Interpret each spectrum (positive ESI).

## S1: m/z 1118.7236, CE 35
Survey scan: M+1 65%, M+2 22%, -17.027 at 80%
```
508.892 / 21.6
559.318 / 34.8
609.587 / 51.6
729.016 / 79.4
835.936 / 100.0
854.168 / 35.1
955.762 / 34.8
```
Ion formula probably C60H96N9O11+. This ion alone may not settle the call. Some main peaks are unassigned, so the spectrum may be mixed. Retention time: 18.5 min.

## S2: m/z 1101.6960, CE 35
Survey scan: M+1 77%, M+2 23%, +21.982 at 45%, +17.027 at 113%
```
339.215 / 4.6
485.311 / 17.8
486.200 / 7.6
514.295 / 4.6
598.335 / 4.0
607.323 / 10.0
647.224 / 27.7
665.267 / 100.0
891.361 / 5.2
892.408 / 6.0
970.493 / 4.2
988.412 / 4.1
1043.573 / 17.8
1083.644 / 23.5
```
[M+H]+ of C60H92N8O11; a weak lead is Aureobasidin A, CCC(C)C1NC(=O)C2CCCN2C(=O)C(Cc2ccccc2)N(C)C(=O)C(Cc2ccccc2)NC(=O)C(C(C)C)N(C)C(=O)C(C(C)CC)OC(=O)C(C(C)(C)O)N(C)C(=O)C(CC(C)C)NC(=O)C(C(C)C)N(C)C1=O or something close to it. Retention time: 18.4 min.
Chance of each structure for C60H92N8O11 [M+H]+: Aureobasidin A, CCC(C)C1NC(=O)C2CCCN2C(=O)C(Cc2ccccc2)N(C)C(=O)C(Cc2ccccc2)NC(=O)C(C(C)C)N(C)C(=O)C(C(C)CC)OC(=O)C(C(C)(C)O)N(C)C(=O)C(CC(C)C)NC(=O)C(C(C)C)N(C)C1=O (56%); not listed (44%)

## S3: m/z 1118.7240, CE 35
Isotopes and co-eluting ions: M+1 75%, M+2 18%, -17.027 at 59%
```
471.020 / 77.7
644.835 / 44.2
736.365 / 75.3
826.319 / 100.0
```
Ion formula probably C60H96N9O11+. This ion alone may not settle the call. Retention time: 18.6 min.

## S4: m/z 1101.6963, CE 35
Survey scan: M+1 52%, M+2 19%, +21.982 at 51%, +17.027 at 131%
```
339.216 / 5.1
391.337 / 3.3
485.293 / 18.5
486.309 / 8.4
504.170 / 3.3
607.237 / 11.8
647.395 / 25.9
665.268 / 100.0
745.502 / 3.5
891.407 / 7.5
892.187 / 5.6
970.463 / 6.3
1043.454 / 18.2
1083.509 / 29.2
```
[M+H]+ of C60H92N8O11; a weak lead is Aureobasidin A, CCC(C)C1NC(=O)C2CCCN2C(=O)C(Cc2ccccc2)N(C)C(=O)C(Cc2ccccc2)NC(=O)C(C(C)C)N(C)C(=O)C(C(C)CC)OC(=O)C(C(C)(C)O)N(C)C(=O)C(CC(C)C)NC(=O)C(C(C)C)N(C)C1=O or something close to it. Retention time: 19.2 min.

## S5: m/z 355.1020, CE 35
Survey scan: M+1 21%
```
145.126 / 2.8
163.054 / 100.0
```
Likely Chlorogenic Acid, O=C(C=Cc1ccc(O)c(O)c1)OC1CC(O)(C(=O)O)CC(O)C1O or a close isomer (C16H18O9, [M+H]+). This scan alone may not settle the call. Retention time: 18.5 min.
Chance of each structure for C16H18O9 [M+H]+: Chlorogenic Acid, O=C(C=Cc1ccc(O)c(O)c1)OC1CC(O)(C(=O)O)CC(O)C1O (43%); Cryptochlorogenic acid, O=C(C=Cc1ccc(O)c(O)c1)OC1C(O)CC(O)(C(=O)O)CC1O (10%); 1-Caffeoylquinic acid, O=C(C=Cc1ccc(O)c(O)c1)OC1(C(=O)O)CC(O)C(O)C(O)C1 (8%); O=C(C=Cc1ccc(O)c(O)c1)OC1CC(O)C(C(=O)O)C(O)C1O (3%); O=C(C=Cc1ccc(O)c(O)c1)OC(=O)C1(O)CC(O)C(O)C(O)C1 (3%); not listed (33%)
Peak formulas, by exact mass: m/z 163.054 C13H7+

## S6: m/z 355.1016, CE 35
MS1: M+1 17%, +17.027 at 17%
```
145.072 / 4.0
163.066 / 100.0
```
Composition C16H19O9+; not identified further. This scan alone may not settle the call. Some main peaks are unassigned, so the spectrum may be mixed. Retention time: 18.5 min.

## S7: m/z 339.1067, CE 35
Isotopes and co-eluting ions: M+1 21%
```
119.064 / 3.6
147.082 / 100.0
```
Likely siloxane background ion. This scan alone may not settle the call. Retention time: 18.4 min.

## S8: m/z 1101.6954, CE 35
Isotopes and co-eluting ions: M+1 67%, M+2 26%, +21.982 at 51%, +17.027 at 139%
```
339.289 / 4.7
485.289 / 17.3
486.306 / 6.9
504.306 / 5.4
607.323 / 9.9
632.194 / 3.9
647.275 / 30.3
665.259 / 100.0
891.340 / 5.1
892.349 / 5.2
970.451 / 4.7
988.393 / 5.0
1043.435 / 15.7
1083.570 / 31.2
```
[M+H]+ of C60H92N8O11; a weak lead is Aureobasidin A, CCC(C)C1NC(=O)C2CCCN2C(=O)C(Cc2ccccc2)N(C)C(=O)C(Cc2ccccc2)NC(=O)C(C(C)C)N(C)C(=O)C(C(C)CC)OC(=O)C(C(C)(C)O)N(C)C(=O)C(CC(C)C)NC(=O)C(C(C)C)N(C)C1=O or something close to it. Retention time: 18.9 min.
Chance of each structure for C60H92N8O11 [M+H]+: Aureobasidin A, CCC(C)C1NC(=O)C2CCCN2C(=O)C(Cc2ccccc2)N(C)C(=O)C(Cc2ccccc2)NC(=O)C(C(C)C)N(C)C(=O)C(C(C)CC)OC(=O)C(C(C)(C)O)N(C)C(=O)C(CC(C)C)NC(=O)C(C(C)C)N(C)C1=O (56%); not listed (44%)
Peak formulas, by exact mass: m/z 665.259 C32H37N6O10+

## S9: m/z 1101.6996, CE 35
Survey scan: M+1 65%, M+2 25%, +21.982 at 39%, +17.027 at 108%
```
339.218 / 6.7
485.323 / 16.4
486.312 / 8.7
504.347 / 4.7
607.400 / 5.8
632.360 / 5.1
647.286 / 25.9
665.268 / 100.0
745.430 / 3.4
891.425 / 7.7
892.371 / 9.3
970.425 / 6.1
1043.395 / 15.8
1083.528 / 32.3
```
[M+H]+ of C60H92N8O11; a weak lead is Aureobasidin A, CCC(C)C1NC(=O)C2CCCN2C(=O)C(Cc2ccccc2)N(C)C(=O)C(Cc2ccccc2)NC(=O)C(C(C)C)N(C)C(=O)C(C(C)CC)OC(=O)C(C(C)(C)O)N(C)C(=O)C(CC(C)C)NC(=O)C(C(C)C)N(C)C1=O or something close to it. Retention time: 18.5 min.
Chance of each structure for C60H92N8O11 [M+H]+: Aureobasidin A, CCC(C)C1NC(=O)C2CCCN2C(=O)C(Cc2ccccc2)N(C)C(=O)C(Cc2ccccc2)NC(=O)C(C(C)C)N(C)C(=O)C(C(C)CC)OC(=O)C(C(C)(C)O)N(C)C(=O)C(CC(C)C)NC(=O)C(C(C)C)N(C)C1=O (56%); not listed (44%)

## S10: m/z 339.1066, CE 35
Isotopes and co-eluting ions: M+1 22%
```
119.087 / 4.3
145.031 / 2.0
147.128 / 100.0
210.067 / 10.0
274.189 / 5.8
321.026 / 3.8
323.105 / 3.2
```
Likely siloxane background ion. This scan alone may not settle the call. Retention time: 18.4 min.

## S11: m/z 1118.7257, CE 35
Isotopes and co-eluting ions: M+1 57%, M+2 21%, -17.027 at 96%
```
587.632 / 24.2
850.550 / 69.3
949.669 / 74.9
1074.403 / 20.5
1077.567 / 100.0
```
Ion formula probably C60H96N9O11+. This ion alone may not settle the call. Some main peaks are unassigned, so the spectrum may be mixed. Retention time: 18.4 min.

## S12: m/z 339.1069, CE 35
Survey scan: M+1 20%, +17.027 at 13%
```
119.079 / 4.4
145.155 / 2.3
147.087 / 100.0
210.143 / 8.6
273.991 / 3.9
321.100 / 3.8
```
Likely siloxane background ion. This scan alone may not settle the call. Retention time: 18.4 min.

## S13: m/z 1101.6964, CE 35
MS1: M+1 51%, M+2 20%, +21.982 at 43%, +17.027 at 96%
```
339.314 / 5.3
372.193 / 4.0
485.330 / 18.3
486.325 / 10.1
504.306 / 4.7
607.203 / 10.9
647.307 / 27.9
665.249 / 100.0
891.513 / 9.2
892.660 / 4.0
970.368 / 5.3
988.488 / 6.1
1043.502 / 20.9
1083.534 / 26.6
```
[M+H]+ of C60H92N8O11; a weak lead is Aureobasidin A, CCC(C)C1NC(=O)C2CCCN2C(=O)C(Cc2ccccc2)N(C)C(=O)C(Cc2ccccc2)NC(=O)C(C(C)C)N(C)C(=O)C(C(C)CC)OC(=O)C(C(C)(C)O)N(C)C(=O)C(CC(C)C)NC(=O)C(C(C)C)N(C)C1=O or something close to it. This scan alone may not settle the call. Retention time: 18.4 min.
Chance of each structure for C60H92N8O11 [M+H]+: Aureobasidin A, CCC(C)C1NC(=O)C2CCCN2C(=O)C(Cc2ccccc2)N(C)C(=O)C(Cc2ccccc2)NC(=O)C(C(C)C)N(C)C(=O)C(C(C)CC)OC(=O)C(C(C)(C)O)N(C)C(=O)C(CC(C)C)NC(=O)C(C(C)C)N(C)C1=O (52%); CCC(C)C1OC(=O)C(C(C)(C)O)N(C)C(=O)C(CC(C)C)NC(=O)C(C(C)C)N(C)C(=O)C(CC(C)C)NC(=O)C2CCCN2C(=O)C(Cc2ccccc2)N(C)C(=O)C(Cc2ccccc2)NC(=O)C(C(C)C)N(C)C1=O (4%); not listed (44%)
Peak formulas, by exact mass: m/z 339.314 C19H39N4O+; m/z 607.203 C30H31N4O10+; m/z 665.249 C33H37N4O11+; m/z 891.513 C49H71N4O11+

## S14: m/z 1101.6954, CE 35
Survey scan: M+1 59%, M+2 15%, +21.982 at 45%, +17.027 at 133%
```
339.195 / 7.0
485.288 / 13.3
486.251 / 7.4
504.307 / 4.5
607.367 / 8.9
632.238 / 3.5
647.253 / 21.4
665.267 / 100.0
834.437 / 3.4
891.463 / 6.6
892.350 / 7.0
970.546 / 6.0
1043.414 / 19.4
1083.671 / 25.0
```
[M+H]+ of C60H92N8O11; a weak lead is Aureobasidin A, CCC(C)C1NC(=O)C2CCCN2C(=O)C(Cc2ccccc2)N(C)C(=O)C(Cc2ccccc2)NC(=O)C(C(C)C)N(C)C(=O)C(C(C)CC)OC(=O)C(C(C)(C)O)N(C)C(=O)C(CC(C)C)NC(=O)C(C(C)C)N(C)C1=O or something close to it. Likely class: Peptidomimetics. This scan alone may not settle the call. Retention time: 18.6 min.
Chance of each structure for C60H92N8O11 [M+H]+: Aureobasidin A, CCC(C)C1NC(=O)C2CCCN2C(=O)C(Cc2ccccc2)N(C)C(=O)C(Cc2ccccc2)NC(=O)C(C(C)C)N(C)C(=O)C(C(C)CC)OC(=O)C(C(C)(C)O)N(C)C(=O)C(CC(C)C)NC(=O)C(C(C)C)N(C)C1=O (52%); CCC(C)C1OC(=O)C(C(C)(C)O)N(C)C(=O)C(CC(C)C)NC(=O)C(C(C)C)N(C)C(=O)C(CC(C)C)NC(=O)C2CCCN2C(=O)C(Cc2ccccc2)N(C)C(=O)C(Cc2ccccc2)NC(=O)C(C(C)C)N(C)C1=O (9%); CCC(C)C1N=C(O)C2CCCN2C(=O)C(C(O)c2ccccc2)N(C)C(=O)C(Cc2ccccc2)N=C(O)C(C(C)C)N(C)C(=O)C(C(C)CC)OC(=O)C(C(C)C)N(C)C(=O)C(CC(C)C)N=C(O)C(C(C)C)N(C)C1=O (5%); CCC(C)C1NC(=O)C2CCCN2C(=O)C(Cc2ccccc2)N(C)C(=O)C(Cc2ccccc2)NC(=O)C(C(C)C)N(C)C(=O)C(C(C)CC)OC(=O)C(C(O)CC)N(C)C(=O)C(CC(C)C)NC(=O)C(C(C)C)N(C)C1=O (5%); CCC(C)C1NC(=O)C2CCCN2C(=O)C(Cc2ccccc2)N(C)C(=O)C(Cc2ccccc2)NC(=O)C(C(C)C)N(C)C(=O)C(C(C)CC)OC(=O)C(C(C)CO)N(C)C(=O)C(CC(C)C)NC(=O)C(C(C)C)N(C)C1=O (3%); not listed (26%)
Peak formulas, by exact mass: m/z 891.463 C45H63N8O11+; m/z 970.546 C54H76N5O11+

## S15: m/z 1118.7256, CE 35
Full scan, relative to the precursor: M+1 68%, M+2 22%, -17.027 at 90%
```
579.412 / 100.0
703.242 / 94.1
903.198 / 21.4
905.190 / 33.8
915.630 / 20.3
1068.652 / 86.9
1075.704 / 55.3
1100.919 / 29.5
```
Ion formula probably C60H96N9O11+. This ion alone may not settle the call. Some main peaks are unassigned, so the spectrum may be mixed. Retention time: 18.5 min.

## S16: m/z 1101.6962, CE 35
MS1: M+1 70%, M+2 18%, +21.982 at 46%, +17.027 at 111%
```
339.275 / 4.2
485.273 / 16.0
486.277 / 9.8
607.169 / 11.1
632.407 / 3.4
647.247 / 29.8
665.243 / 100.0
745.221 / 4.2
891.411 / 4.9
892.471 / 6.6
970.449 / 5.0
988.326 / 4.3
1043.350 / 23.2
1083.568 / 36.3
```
[M+H]+ of C60H92N8O11; a weak lead is Aureobasidin A, CCC(C)C1NC(=O)C2CCCN2C(=O)C(Cc2ccccc2)N(C)C(=O)C(Cc2ccccc2)NC(=O)C(C(C)C)N(C)C(=O)C(C(C)CC)OC(=O)C(C(C)(C)O)N(C)C(=O)C(CC(C)C)NC(=O)C(C(C)C)N(C)C1=O or something close to it. Retention time: 18.5 min.
Chance of each structure for C60H92N8O11 [M+H]+: Aureobasidin A, CCC(C)C1NC(=O)C2CCCN2C(=O)C(Cc2ccccc2)N(C)C(=O)C(Cc2ccccc2)NC(=O)C(C(C)C)N(C)C(=O)C(C(C)CC)OC(=O)C(C(C)(C)O)N(C)C(=O)C(CC(C)C)NC(=O)C(C(C)C)N(C)C1=O (32%); CCC(C)C1OC(=O)C(C(C)(C)O)N(C)C(=O)C(CC(C)C)NC(=O)C(C(C)C)N(C)C(=O)C(CC(C)C)NC(=O)C2CCCN2C(=O)C(Cc2ccccc2)N(C)C(=O)C(Cc2ccccc2)NC(=O)C(C(C)C)N(C)C1=O (4%); not listed (64%)
Peak formulas, by exact mass: m/z 339.275 C18H35N4O2+; m/z 607.169 C29H27N4O11+; m/z 665.243 C33H37N4O11+

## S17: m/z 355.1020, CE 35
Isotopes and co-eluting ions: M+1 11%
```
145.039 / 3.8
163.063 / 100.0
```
Composition C16H19O9+; not identified further. This scan alone may not settle the call. Some main peaks are unassigned, so the spectrum may be mixed. Retention time: 18.4 min.

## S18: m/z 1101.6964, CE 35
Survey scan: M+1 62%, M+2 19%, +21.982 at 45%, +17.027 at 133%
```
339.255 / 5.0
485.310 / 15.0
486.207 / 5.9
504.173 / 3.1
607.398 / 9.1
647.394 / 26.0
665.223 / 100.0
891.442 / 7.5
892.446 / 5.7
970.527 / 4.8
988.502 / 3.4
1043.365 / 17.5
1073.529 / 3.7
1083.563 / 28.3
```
[M+H]+ of C60H92N8O11; a weak lead is Aureobasidin A, CCC(C)C1NC(=O)C2CCCN2C(=O)C(Cc2ccccc2)N(C)C(=O)C(Cc2ccccc2)NC(=O)C(C(C)C)N(C)C(=O)C(C(C)CC)OC(=O)C(C(C)(C)O)N(C)C(=O)C(CC(C)C)NC(=O)C(C(C)C)N(C)C1=O or something close to it. Retention time: 19.2 min.
Chance of each structure for C60H92N8O11 [M+H]+: Aureobasidin A, CCC(C)C1NC(=O)C2CCCN2C(=O)C(Cc2ccccc2)N(C)C(=O)C(Cc2ccccc2)NC(=O)C(C(C)C)N(C)C(=O)C(C(C)CC)OC(=O)C(C(C)(C)O)N(C)C(=O)C(CC(C)C)NC(=O)C(C(C)C)N(C)C1=O (56%); not listed (44%)
Peak formulas, by exact mass: m/z 665.223 C31H33N6O11+

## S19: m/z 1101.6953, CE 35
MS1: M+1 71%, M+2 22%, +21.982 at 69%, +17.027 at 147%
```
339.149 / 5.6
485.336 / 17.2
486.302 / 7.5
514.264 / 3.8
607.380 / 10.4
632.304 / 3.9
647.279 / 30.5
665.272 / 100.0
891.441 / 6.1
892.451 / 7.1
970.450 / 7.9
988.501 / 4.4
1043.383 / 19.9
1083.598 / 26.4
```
[M+H]+ of C60H92N8O11; a weak lead is Aureobasidin A, CCC(C)C1NC(=O)C2CCCN2C(=O)C(Cc2ccccc2)N(C)C(=O)C(Cc2ccccc2)NC(=O)C(C(C)C)N(C)C(=O)C(C(C)CC)OC(=O)C(C(C)(C)O)N(C)C(=O)C(CC(C)C)NC(=O)C(C(C)C)N(C)C1=O or something close to it. Retention time: 19.0 min.

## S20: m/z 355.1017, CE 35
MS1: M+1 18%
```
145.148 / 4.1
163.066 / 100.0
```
Composition C16H19O9+; not identified further. This scan alone may not settle the call. Some main peaks are unassigned, so the spectrum may be mixed. Retention time: 18.4 min.

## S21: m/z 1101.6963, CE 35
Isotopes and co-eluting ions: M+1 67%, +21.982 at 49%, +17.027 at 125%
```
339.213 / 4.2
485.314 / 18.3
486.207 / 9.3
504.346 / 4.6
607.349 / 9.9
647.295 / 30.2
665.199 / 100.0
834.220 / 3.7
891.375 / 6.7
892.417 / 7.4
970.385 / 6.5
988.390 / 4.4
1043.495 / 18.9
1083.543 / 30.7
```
[M+H]+ of C60H92N8O11; a weak lead is Aureobasidin A, CCC(C)C1NC(=O)C2CCCN2C(=O)C(Cc2ccccc2)N(C)C(=O)C(Cc2ccccc2)NC(=O)C(C(C)C)N(C)C(=O)C(C(C)CC)OC(=O)C(C(C)(C)O)N(C)C(=O)C(CC(C)C)NC(=O)C(C(C)C)N(C)C1=O or something close to it. This scan alone may not settle the call. Retention time: 18.6 min.
Chance of each structure for C60H92N8O11 [M+H]+: Aureobasidin A, CCC(C)C1NC(=O)C2CCCN2C(=O)C(Cc2ccccc2)N(C)C(=O)C(Cc2ccccc2)NC(=O)C(C(C)C)N(C)C(=O)C(C(C)CC)OC(=O)C(C(C)(C)O)N(C)C(=O)C(CC(C)C)NC(=O)C(C(C)C)N(C)C1=O (52%); CCC(C)C1OC(=O)C(C(C)(C)O)N(C)C(=O)C(CC(C)C)NC(=O)C(C(C)C)N(C)C(=O)C(CC(C)C)NC(=O)C2CCCN2C(=O)C(Cc2ccccc2)N(C)C(=O)C(Cc2ccccc2)NC(=O)C(C(C)C)N(C)C1=O (4%); not listed (44%)
Peak formulas, by exact mass: m/z 665.199 C29H29N8O11+

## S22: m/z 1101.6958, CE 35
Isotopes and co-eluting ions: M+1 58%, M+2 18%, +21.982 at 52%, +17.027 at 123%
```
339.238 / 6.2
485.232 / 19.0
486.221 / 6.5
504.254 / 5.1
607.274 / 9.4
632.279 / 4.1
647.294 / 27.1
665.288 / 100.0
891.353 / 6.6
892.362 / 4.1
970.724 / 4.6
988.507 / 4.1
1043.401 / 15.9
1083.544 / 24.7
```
[M+H]+ of C60H92N8O11; a weak lead is Aureobasidin A, CCC(C)C1NC(=O)C2CCCN2C(=O)C(Cc2ccccc2)N(C)C(=O)C(Cc2ccccc2)NC(=O)C(C(C)C)N(C)C(=O)C(C(C)CC)OC(=O)C(C(C)(C)O)N(C)C(=O)C(CC(C)C)NC(=O)C(C(C)C)N(C)C1=O or something close to it. Retention time: 19.3 min.
Chance of each structure for C60H92N8O11 [M+H]+: Aureobasidin A, CCC(C)C1NC(=O)C2CCCN2C(=O)C(Cc2ccccc2)N(C)C(=O)C(Cc2ccccc2)NC(=O)C(C(C)C)N(C)C(=O)C(C(C)CC)OC(=O)C(C(C)(C)O)N(C)C(=O)C(CC(C)C)NC(=O)C(C(C)C)N(C)C1=O (32%); not listed (68%)

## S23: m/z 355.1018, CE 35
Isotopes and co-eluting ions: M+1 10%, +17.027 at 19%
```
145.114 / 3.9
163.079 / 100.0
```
Composition C16H19O9+; not identified further. This scan alone may not settle the call. Some main peaks are unassigned, so the spectrum may be mixed. Retention time: 18.5 min.

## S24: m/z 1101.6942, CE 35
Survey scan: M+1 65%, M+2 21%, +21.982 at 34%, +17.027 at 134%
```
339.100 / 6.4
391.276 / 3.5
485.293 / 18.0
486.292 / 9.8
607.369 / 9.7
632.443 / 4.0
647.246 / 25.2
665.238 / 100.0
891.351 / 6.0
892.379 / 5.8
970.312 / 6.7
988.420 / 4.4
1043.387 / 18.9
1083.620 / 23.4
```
[M+H]+ of C60H92N8O11; a weak lead is Aureobasidin A, CCC(C)C1NC(=O)C2CCCN2C(=O)C(Cc2ccccc2)N(C)C(=O)C(Cc2ccccc2)NC(=O)C(C(C)C)N(C)C(=O)C(C(C)CC)OC(=O)C(C(C)(C)O)N(C)C(=O)C(CC(C)C)NC(=O)C(C(C)C)N(C)C1=O or something close to it. Likely class: Peptidomimetics. This scan alone may not settle the call. Retention time: 18.8 min.
Chance of each structure for C60H92N8O11 [M+H]+: Aureobasidin A, CCC(C)C1NC(=O)C2CCCN2C(=O)C(Cc2ccccc2)N(C)C(=O)C(Cc2ccccc2)NC(=O)C(C(C)C)N(C)C(=O)C(C(C)CC)OC(=O)C(C(C)(C)O)N(C)C(=O)C(CC(C)C)NC(=O)C(C(C)C)N(C)C1=O (52%); CCC(C)C1OC(=O)C(C(C)(C)O)N(C)C(=O)C(CC(C)C)NC(=O)C(C(C)C)N(C)C(=O)C(CC(C)C)NC(=O)C2CCCN2C(=O)C(Cc2ccccc2)N(C)C(=O)C(Cc2ccccc2)NC(=O)C(C(C)C)N(C)C1=O (9%); CCC(C)C1N=C(O)C2CCCN2C(=O)C(C(O)c2ccccc2)N(C)C(=O)C(Cc2ccccc2)N=C(O)C(C(C)C)N(C)C(=O)C(C(C)CC)OC(=O)C(C(C)C)N(C)C(=O)C(CC(C)C)N=C(O)C(C(C)C)N(C)C1=O (5%); CCC(C)C1NC(=O)C2CCCN2C(=O)C(Cc2ccccc2)N(C)C(=O)C(Cc2ccccc2)NC(=O)C(C(C)C)N(C)C(=O)C(C(C)CC)OC(=O)C(C(O)CC)N(C)C(=O)C(CC(C)C)NC(=O)C(C(C)C)N(C)C1=O (5%); CCC(C)C1NC(=O)C2CCCN2C(=O)C(Cc2ccccc2)N(C)C(=O)C(Cc2ccccc2)NC(=O)C(C(C)C)N(C)C(=O)C(C(C)CC)OC(=O)C(C(C)CO)N(C)C(=O)C(CC(C)C)NC(=O)C(C(C)C)N(C)C1=O (3%); not listed (26%)
Peak formulas, by exact mass: m/z 665.238 C30H33N8O10+

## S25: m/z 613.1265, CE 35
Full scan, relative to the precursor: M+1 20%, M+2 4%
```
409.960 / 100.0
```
Likely inorganic or metal-containing ion. Retention time: 18.9 min.

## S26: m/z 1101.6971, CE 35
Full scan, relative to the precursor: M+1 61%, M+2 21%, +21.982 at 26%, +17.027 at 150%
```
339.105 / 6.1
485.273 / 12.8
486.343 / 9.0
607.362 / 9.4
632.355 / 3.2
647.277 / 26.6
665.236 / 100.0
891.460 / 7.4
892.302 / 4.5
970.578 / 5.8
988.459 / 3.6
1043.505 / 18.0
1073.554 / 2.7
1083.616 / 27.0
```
[M+H]+ of C60H92N8O11; a weak lead is Aureobasidin A, CCC(C)C1NC(=O)C2CCCN2C(=O)C(Cc2ccccc2)N(C)C(=O)C(Cc2ccccc2)NC(=O)C(C(C)C)N(C)C(=O)C(C(C)CC)OC(=O)C(C(C)(C)O)N(C)C(=O)C(CC(C)C)NC(=O)C(C(C)C)N(C)C1=O or something close to it. Likely class: Peptidomimetics. This scan alone may not settle the call. Retention time: 18.8 min.
Chance of each structure for C60H92N8O11 [M+H]+: Aureobasidin A, CCC(C)C1NC(=O)C2CCCN2C(=O)C(Cc2ccccc2)N(C)C(=O)C(Cc2ccccc2)NC(=O)C(C(C)C)N(C)C(=O)C(C(C)CC)OC(=O)C(C(C)(C)O)N(C)C(=O)C(CC(C)C)NC(=O)C(C(C)C)N(C)C1=O (52%); CCC(C)C1OC(=O)C(C(C)(C)O)N(C)C(=O)C(CC(C)C)NC(=O)C(C(C)C)N(C)C(=O)C(CC(C)C)NC(=O)C2CCCN2C(=O)C(Cc2ccccc2)N(C)C(=O)C(Cc2ccccc2)NC(=O)C(C(C)C)N(C)C1=O (9%); CCC(C)C1N=C(O)C2CCCN2C(=O)C(C(O)c2ccccc2)N(C)C(=O)C(Cc2ccccc2)N=C(O)C(C(C)C)N(C)C(=O)C(C(C)CC)OC(=O)C(C(C)C)N(C)C(=O)C(CC(C)C)N=C(O)C(C(C)C)N(C)C1=O (5%); CCC(C)C1NC(=O)C2CCCN2C(=O)C(Cc2ccccc2)N(C)C(=O)C(Cc2ccccc2)NC(=O)C(C(C)C)N(C)C(=O)C(C(C)CC)OC(=O)C(C(O)CC)N(C)C(=O)C(CC(C)C)NC(=O)C(C(C)C)N(C)C1=O (5%); CCC(C)C1NC(=O)C2CCCN2C(=O)C(Cc2ccccc2)N(C)C(=O)C(Cc2ccccc2)NC(=O)C(C(C)C)N(C)C(=O)C(C(C)CC)OC(=O)C(C(C)CO)N(C)C(=O)C(CC(C)C)NC(=O)C(C(C)C)N(C)C1=O (3%); not listed (26%)
Peak formulas, by exact mass: m/z 665.236 C30H33N8O10+; m/z 891.460 C45H63N8O11+

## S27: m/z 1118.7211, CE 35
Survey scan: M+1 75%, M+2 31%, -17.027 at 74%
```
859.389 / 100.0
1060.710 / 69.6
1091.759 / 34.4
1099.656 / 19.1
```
Ion formula probably C60H96N9O11+. This ion alone may not settle the call. Some main peaks are unassigned, so the spectrum may be mixed. Retention time: 18.8 min.

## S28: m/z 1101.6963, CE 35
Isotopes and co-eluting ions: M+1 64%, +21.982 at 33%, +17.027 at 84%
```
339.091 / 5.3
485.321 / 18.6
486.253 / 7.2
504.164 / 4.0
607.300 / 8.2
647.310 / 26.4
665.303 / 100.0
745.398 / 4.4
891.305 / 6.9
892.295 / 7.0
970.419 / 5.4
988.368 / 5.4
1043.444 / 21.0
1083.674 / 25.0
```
[M+H]+ of C60H92N8O11; a weak lead is Aureobasidin A, CCC(C)C1NC(=O)C2CCCN2C(=O)C(Cc2ccccc2)N(C)C(=O)C(Cc2ccccc2)NC(=O)C(C(C)C)N(C)C(=O)C(C(C)CC)OC(=O)C(C(C)(C)O)N(C)C(=O)C(CC(C)C)NC(=O)C(C(C)C)N(C)C1=O or something close to it. This scan alone may not settle the call. Retention time: 18.3 min.
Chance of each structure for C60H92N8O11 [M+H]+: Aureobasidin A, CCC(C)C1NC(=O)C2CCCN2C(=O)C(Cc2ccccc2)N(C)C(=O)C(Cc2ccccc2)NC(=O)C(C(C)C)N(C)C(=O)C(C(C)CC)OC(=O)C(C(C)(C)O)N(C)C(=O)C(CC(C)C)NC(=O)C(C(C)C)N(C)C1=O (52%); CCC(C)C1OC(=O)C(C(C)(C)O)N(C)C(=O)C(CC(C)C)NC(=O)C(C(C)C)N(C)C(=O)C(CC(C)C)NC(=O)C2CCCN2C(=O)C(Cc2ccccc2)N(C)C(=O)C(Cc2ccccc2)NC(=O)C(C(C)C)N(C)C1=O (6%); not listed (42%)

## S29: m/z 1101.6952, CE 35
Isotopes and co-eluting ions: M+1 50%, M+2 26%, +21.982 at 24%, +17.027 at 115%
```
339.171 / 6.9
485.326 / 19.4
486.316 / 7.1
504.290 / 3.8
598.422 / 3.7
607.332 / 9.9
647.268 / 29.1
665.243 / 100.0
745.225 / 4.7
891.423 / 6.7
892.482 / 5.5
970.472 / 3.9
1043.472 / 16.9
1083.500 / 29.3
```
[M+H]+ of C60H92N8O11; a weak lead is Aureobasidin A, CCC(C)C1NC(=O)C2CCCN2C(=O)C(Cc2ccccc2)N(C)C(=O)C(Cc2ccccc2)NC(=O)C(C(C)C)N(C)C(=O)C(C(C)CC)OC(=O)C(C(C)(C)O)N(C)C(=O)C(CC(C)C)NC(=O)C(C(C)C)N(C)C1=O or something close to it. This scan alone may not settle the call. Retention time: 18.7 min.
Chance of each structure for C60H92N8O11 [M+H]+: Aureobasidin A, CCC(C)C1NC(=O)C2CCCN2C(=O)C(Cc2ccccc2)N(C)C(=O)C(Cc2ccccc2)NC(=O)C(C(C)C)N(C)C(=O)C(C(C)CC)OC(=O)C(C(C)(C)O)N(C)C(=O)C(CC(C)C)NC(=O)C(C(C)C)N(C)C1=O (52%); CCC(C)C1OC(=O)C(C(C)(C)O)N(C)C(=O)C(CC(C)C)NC(=O)C(C(C)C)N(C)C(=O)C(CC(C)C)NC(=O)C2CCCN2C(=O)C(Cc2ccccc2)N(C)C(=O)C(Cc2ccccc2)NC(=O)C(C(C)C)N(C)C1=O (9%); CCC(C)C1NC(=O)C2CCCN2C(=O)C(Cc2ccccc2)N(C)C(=O)C(Cc2ccccc2)NC(=O)C(C(C)C)N(C)C(=O)C(C(C)CC)OC(=O)C(C(O)CC)N(C)C(=O)C(CC(C)C)NC(=O)C(C(C)C)N(C)C1=O (5%); CCC(C)C1NC(=O)C2CCCN2C(=O)C(Cc2ccccc2)N(C)C(=O)C(Cc2ccccc2)NC(=O)C(C(C)C)N(C)C(=O)C(C(C)CC)OC(=O)C(C(C)CO)N(C)C(=O)C(CC(C)C)NC(=O)C(C(C)C)N(C)C1=O (5%); not listed (29%)
Peak formulas, by exact mass: m/z 665.243 C33H37N4O11+; m/z 892.482 C46H66N7O11+

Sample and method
Study organism: Brassica oleracea var. capitata
Acquired on: LTQ-FT (Thermo Fisher Scientific)
Sample metadata: tissue: leaf; organism: Brassica oleracea var. capitata; cultivar: Kanpachi
Data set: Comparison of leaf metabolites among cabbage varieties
